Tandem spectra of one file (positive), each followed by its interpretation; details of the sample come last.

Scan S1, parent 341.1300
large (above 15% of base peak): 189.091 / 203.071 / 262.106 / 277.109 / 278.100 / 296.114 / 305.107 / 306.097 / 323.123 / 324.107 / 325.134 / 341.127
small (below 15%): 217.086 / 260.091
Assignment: Reads as metal adduct ion. Confidence 0.65. tR 2.2 min.

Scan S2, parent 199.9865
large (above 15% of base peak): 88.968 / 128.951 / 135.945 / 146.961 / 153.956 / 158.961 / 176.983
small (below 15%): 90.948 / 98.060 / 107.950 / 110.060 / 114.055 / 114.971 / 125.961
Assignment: Reads as inorganic or metal-containing ion. Confidence 0.80. tR 2.3 min.

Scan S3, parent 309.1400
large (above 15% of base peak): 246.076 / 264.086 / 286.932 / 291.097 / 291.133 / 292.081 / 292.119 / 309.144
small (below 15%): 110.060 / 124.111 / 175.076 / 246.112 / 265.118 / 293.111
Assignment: Reads as calcium adduct ion (CaC12H29O4S+). Confidence 0.65. tR 2.3 min.

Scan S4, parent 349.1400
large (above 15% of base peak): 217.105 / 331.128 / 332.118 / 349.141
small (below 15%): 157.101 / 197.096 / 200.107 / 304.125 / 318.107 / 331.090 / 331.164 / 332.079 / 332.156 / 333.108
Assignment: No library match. No confident formula. Fragments with one fitting formula: 157.101 C12H13+. tR 2.3 min.

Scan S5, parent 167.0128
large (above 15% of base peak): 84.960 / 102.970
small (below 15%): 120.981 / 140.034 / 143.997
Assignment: Reads as inorganic or metal-containing ion. Confidence 0.80. tR 2.3 min.

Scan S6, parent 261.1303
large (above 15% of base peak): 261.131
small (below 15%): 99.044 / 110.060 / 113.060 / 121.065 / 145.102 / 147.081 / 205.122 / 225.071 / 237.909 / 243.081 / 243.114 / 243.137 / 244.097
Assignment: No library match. No confident formula. Fragments with one fitting formula: 145.102 C11H13+, 121.065 C8H9O+. tR 2.3 min.

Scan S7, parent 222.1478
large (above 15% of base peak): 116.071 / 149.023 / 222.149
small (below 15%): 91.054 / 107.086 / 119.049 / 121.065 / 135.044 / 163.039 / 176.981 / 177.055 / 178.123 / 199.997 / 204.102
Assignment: Composition C13H20NO2+; not identified further. This scan alone may not settle the call. Confidence 0.94. tR 2.4 min.
Fragment ions: 91.054 = C7H7+; 107.086 = C8H11+; 116.071 = C5H10NO2+; 119.049 = C8H7O+; 121.065 = C8H9O+; 135.044 = C8H7O2+ (C5H13N lost); 178.123 = C11H16NO+ (C2H4O lost); 222.149 = precursor

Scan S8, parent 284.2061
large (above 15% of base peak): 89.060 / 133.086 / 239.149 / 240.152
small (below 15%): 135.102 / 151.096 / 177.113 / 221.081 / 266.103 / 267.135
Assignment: [M+NH4]+ of C12H26O6; best candidate, uncertain: 3,6,9,12,15-Pentaoxaheptadecan-1-ol, CCOCCOCCOCCOCCOCCO. Confidence 0.52. tR 2.4 min.
Chance of each structure for C12H26O6 [M+NH4]+: 3,6,9,12,15-Pentaoxaheptadecan-1-ol, CCOCCOCCOCCOCCOCCO (0.52); something else (0.48)
Fragment ions: 89.060 = C4H9O2+; 133.086 = C6H13O3+; 135.102 = C6H15O3+; 151.096 = C6H15O4+; 239.149 = C10H23O6+ (C2H7N lost)

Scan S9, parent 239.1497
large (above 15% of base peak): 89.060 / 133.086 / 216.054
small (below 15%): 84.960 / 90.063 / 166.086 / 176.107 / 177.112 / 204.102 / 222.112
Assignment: [M+H]+ of C10H22O6, probably pentaethylene glycol, OCCOCCOCCOCCOCCO. This scan alone may not settle the call. Confidence 0.81. tR 2.4 min.
Chance of each structure for C10H22O6 [M+H]+: pentaethylene glycol, OCCOCCOCCOCCOCCO (0.81); something else (0.19)
Fragment ions: 89.060 = C4H9O2+ (piece *CCOCCO); 133.086 = C6H13O3+ (piece *CCOCCOCCO); 177.112 = C8H17O4+ (piece *CCOCCOCCOCCO)

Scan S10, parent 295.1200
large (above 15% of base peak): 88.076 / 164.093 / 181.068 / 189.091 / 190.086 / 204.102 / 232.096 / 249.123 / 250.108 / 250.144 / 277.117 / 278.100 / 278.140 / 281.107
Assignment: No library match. No confident formula. Fragments with one fitting formula: 88.076 C4H10NO+. tR 2.5 min.

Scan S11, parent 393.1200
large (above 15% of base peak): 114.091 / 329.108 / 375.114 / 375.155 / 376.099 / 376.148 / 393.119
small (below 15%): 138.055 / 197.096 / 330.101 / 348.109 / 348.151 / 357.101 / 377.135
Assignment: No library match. No confident formula. Precursor loses 2 H2O to 357.101. Fragments with one fitting formula: 138.055 C7H8NO2+. tR 2.5 min.

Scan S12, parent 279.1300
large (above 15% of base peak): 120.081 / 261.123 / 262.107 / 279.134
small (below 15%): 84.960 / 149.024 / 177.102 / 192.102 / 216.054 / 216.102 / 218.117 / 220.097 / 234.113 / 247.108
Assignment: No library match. No confident formula. Fragments with one fitting formula: 120.081 C8H10N+. tR 2.5 min.

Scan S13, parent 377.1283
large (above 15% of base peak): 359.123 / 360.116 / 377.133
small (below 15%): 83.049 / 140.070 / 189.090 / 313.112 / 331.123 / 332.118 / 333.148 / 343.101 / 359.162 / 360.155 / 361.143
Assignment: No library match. No confident formula. Precursor loses CH2O2 to 331.123, CH2O2 + H2O to 313.112. tR 2.5 min.

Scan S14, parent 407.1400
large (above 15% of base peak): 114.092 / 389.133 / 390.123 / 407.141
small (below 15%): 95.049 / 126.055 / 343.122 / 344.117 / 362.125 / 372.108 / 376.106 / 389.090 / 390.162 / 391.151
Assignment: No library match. No confident formula. Fragments with one fitting formula: 114.092 C6H12NO+. tR 2.5 min.

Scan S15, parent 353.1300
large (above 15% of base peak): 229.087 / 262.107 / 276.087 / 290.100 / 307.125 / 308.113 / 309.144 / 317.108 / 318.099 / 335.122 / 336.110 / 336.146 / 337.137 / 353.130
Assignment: Tentative composition C17H19F2N2O4+. This scan alone may not settle the call. Confidence 0.72. tR 2.5 min.
Fragment ions: 262.107 = C14H16NO4+ (C3H3F2N lost); 290.100 = C16H14F2NO2+ (CH5NO2 lost); 307.125 = C16H17F2N2O2+ (CH2O2 lost); 317.108 = C17H15F2N2O2+ (2 H2O lost); 335.122 = C17H17F2N2O3+ (H2O lost); 353.130 = precursor

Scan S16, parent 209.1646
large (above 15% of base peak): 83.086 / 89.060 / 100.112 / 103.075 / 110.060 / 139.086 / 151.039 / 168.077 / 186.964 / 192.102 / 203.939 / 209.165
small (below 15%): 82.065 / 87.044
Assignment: Tentative composition C12H21N2O+. tR 2.5 min.

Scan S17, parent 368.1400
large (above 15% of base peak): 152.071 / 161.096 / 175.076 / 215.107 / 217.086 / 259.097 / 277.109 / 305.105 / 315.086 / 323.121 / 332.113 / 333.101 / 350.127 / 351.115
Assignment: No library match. No confident formula. Precursor loses NH3 to 351.115. Fragments with one fitting formula: 152.071 C8H10NO2+. tR 2.6 min.

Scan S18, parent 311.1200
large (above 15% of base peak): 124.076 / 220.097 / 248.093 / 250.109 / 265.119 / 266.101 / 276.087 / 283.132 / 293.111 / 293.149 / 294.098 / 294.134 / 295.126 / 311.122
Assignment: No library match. No confident formula. Precursor loses H2O to 293.111. tR 2.6 min.

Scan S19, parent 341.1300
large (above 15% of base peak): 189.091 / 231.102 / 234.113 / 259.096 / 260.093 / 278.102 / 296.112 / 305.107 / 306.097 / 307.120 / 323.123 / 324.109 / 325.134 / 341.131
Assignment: Reads as metal adduct ion. Confidence 0.65. tR 2.6 min.

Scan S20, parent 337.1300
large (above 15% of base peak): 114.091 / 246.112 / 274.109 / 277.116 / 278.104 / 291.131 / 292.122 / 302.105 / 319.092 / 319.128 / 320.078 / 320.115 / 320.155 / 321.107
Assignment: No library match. No confident formula. tR 2.7 min.

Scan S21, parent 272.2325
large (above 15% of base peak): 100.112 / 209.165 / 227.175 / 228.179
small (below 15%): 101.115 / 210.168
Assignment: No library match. Ranked ion formulas (unconfirmed): C14H30N3O2+, score 0.52. If right, neutral C14H29N3O2, [M+H]+. If C14H30N3O2+: fragment formulas: 227.175 C12H23N2O2+, 209.165 C12H21N2O+, 100.112 C6H14N+. Precursor loses C2H7N to 227.175. tR 2.7 min.

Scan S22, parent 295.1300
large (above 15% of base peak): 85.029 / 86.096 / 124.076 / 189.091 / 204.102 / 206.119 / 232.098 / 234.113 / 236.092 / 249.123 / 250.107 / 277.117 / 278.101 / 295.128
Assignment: [M+H]+ of C14H18N2O5; best candidate, uncertain: NC(=O)CCC(NC(Cc1ccccc1)C(=O)O)C(=O)O. This scan alone may not settle the call. Confidence 0.60. tR 2.7 min.
Chance of each structure for C14H18N2O5 [M+H]+: NC(=O)CCC(NC(Cc1ccccc1)C(=O)O)C(=O)O (0.60); Glutamylphenylalanine, NC(CCC(=O)NC(Cc1ccccc1)C(=O)O)C(=O)O (0.08); NC(=O)CCC(C(=O)O)N1C(=O)C2C3CCC(C3)C2C1=O (0.03); something else (0.29)
Fragment ions: 85.029 = C4H5O2+; 86.096 = C5H12N+; 124.076 = C7H10NO+; 189.091 = C12H13O2+; 204.102 = C12H14NO2+ (C2H5NO3 lost); 206.119 = C12H16NO2+ (C2H3NO3 lost); 232.098 = C13H14NO3+ (CH5NO2 lost); 234.113 = C13H16NO3+ (CH3NO2 lost); 236.092 = C12H14NO4+ (C2H5NO lost); 249.123 = C13H17N2O3+ (CH2O2 lost); 250.107 = C13H16NO4+ (CH3NO lost); 277.117 = C14H17N2O4+ (H2O lost); 278.101 = C14H16NO5+ (NH3 lost); 295.128 = precursor

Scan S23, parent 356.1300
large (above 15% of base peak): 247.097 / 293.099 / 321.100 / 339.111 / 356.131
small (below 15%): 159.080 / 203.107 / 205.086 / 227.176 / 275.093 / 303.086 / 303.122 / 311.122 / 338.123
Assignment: Reads as metal adduct ion. Confidence 0.63. tR 2.7 min.

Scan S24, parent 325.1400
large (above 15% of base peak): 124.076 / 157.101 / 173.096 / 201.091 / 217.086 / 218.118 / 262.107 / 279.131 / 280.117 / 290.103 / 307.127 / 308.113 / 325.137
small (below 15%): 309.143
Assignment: C15H21N2O6+; most likely C15H20N2O6 as [M+H]+. No structure assigned. Confidence 0.78. tR 2.8 min.
Fragment ions: 124.076 = C7H10NO+; 157.101 = C12H13+; 173.096 = C12H13O+; 201.091 = C13H13O2+; 217.086 = C13H13O3+; 218.118 = C13H16NO2+; 262.107 = C14H16NO4+ (CH5NO2 lost); 280.117 = C14H18NO5+ (CH3NO lost); 290.103 = C15H16NO5+ (H2O + NH3 lost); 307.127 = C15H19N2O5+ (H2O lost); 308.113 = C15H18NO6+ (NH3 lost); 325.137 = precursor

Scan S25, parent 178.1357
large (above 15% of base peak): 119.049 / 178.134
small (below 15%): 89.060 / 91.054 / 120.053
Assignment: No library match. Ranked ion formulas (unconfirmed): C9H21ClN+, score 0.10. Fragments with one fitting formula: 91.054 C7H7+. tR 2.8 min.

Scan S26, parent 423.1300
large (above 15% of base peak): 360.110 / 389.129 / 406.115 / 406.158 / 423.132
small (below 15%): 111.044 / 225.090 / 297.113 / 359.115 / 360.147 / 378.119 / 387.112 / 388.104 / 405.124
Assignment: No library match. No confident formula. Precursor loses CH2O2 + H2O to 359.115. tR 2.8 min.

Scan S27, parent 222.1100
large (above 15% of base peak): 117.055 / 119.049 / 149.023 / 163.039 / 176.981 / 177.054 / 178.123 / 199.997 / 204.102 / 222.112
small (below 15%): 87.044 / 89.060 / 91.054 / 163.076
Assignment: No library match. No confident formula. Fragments with one fitting formula: 117.055 C5H9O3+, 89.060 C4H9O2+, 87.044 C4H7O2+. tR 2.8 min.

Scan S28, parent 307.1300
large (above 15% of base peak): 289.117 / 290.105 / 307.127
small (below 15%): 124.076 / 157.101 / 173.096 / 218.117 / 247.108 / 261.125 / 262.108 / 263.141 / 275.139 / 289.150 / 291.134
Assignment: Tentative composition C15H19N2O5+. The call may need more than this one scan. Confidence 0.63. tR 2.8 min.
Fragment ions: 124.076 = C7H10NO+; 157.101 = C12H13+; 173.096 = C12H13O+; 218.117 = C13H16NO2+ (C2H3NO3 lost); 247.108 = C13H15N2O3+ (C2H4O2 lost); 262.108 = C14H16NO4+ (CH3NO lost); 263.141 = C14H19N2O3+ (CO2 lost); 289.117 = C15H17N2O4+ (H2O lost); 307.127 = precursor

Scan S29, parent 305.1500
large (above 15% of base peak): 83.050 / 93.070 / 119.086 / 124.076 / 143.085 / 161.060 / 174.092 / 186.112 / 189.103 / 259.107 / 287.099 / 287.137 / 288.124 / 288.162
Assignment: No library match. No confident formula. Precursor loses NH3 to 288.124. Fragments with one fitting formula: 124.076 C7H10NO+, 119.086 C9H11+, 93.070 C7H9+, 83.050 C5H7O+. tR 2.9 min.

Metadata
Source given for the study: environmental samples
Mass spectrometer: Q Exactive
Preparation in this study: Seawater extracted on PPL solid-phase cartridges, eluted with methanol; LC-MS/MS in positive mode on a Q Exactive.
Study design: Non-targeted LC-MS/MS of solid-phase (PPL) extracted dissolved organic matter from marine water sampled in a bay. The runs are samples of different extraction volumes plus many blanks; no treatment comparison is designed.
Extract: PPL solid-phase extraction
Method: positive mode
Material: seawater dissolved organic matter
Project: Marine DOM Hawaii K-Bay Survey
Repository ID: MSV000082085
